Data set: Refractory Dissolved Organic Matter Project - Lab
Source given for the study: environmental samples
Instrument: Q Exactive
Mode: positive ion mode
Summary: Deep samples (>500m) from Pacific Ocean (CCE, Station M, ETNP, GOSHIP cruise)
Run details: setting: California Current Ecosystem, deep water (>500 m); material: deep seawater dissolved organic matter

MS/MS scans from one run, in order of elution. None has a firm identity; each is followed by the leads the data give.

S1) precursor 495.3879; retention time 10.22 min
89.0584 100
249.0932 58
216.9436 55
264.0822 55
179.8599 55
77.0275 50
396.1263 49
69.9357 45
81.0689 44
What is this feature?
Ion formula C26H55O8+; adduct and structure open. A better scan would help confirm this.

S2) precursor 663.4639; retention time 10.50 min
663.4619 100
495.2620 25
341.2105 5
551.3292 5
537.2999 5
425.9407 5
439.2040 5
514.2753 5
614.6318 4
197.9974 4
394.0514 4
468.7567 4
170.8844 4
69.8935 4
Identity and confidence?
Ion formula probably C33H68NaO11+. Another ion of the same compound would help confirm this.

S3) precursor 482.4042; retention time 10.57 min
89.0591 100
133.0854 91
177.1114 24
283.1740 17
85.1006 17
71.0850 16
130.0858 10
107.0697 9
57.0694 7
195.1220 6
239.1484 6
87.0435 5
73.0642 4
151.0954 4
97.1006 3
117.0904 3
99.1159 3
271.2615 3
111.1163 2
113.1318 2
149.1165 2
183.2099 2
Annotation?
Likely formula C25H52O7 ([M+NH4]+, ion C25H56NO7+). Likely class: Organooxygen compounds.
Structure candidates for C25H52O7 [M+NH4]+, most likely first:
- CCCCCCCCCCCCCOCCOCCOCCOCCOCCOCCO: 0.27
- CCCCCCCCCCCC(C)OCCOCCOCCOCCOCCOCCO (in silico): 0.08
- none of these: 0.65
Peak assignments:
- 57.0694 C4H9+
- 71.0850 C5H11+
- 85.1006 C6H13+
- 87.0435 C4H7O2+
- 107.0697 C4H11O3+
- 195.1220 C8H19O5+
- 239.1484 C10H23O6+
- 283.1740 C12H27O7+

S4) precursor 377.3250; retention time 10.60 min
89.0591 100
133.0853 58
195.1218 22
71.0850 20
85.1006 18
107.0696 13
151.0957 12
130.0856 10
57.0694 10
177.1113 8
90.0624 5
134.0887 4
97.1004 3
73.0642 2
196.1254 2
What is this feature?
Tentatively 2-[2-[2-(2-tridecoxyethoxy)ethoxy]ethoxy]ethanol, CCCCCCCCCCCCCOCCOCCOCCOCCO or a related isomer (C21H44O5, [M+H]+). Likely class: Organooxygen compounds.
Structure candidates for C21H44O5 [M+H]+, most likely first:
- 2-[2-[2-(2-tridecoxyethoxy)ethoxy]ethoxy]ethanol, CCCCCCCCCCCCCOCCOCCOCCOCCO: 0.58
- none of these: 0.42
Peak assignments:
- 57.0694 C4H9+
- 71.0850 C5H11+
- 85.1006 C6H13+
- 107.0696 C4H11O3+
- 151.0957 C6H15O4+
- 195.1218 C8H19O5+

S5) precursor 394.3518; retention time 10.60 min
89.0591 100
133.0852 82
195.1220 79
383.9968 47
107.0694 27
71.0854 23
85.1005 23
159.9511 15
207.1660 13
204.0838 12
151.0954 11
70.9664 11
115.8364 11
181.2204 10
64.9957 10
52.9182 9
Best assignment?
Small ions: 133.0852 C6H13O3+, 107.0694 C4H11O3+, 89.0591 C4H9O2+, 85.1005 C6H13+, 71.0854 C5H11+. Commonly read as 133.0852 (polyethylene glycol unit), 89.0591 (polyethylene glycol unit), though other structures fit.
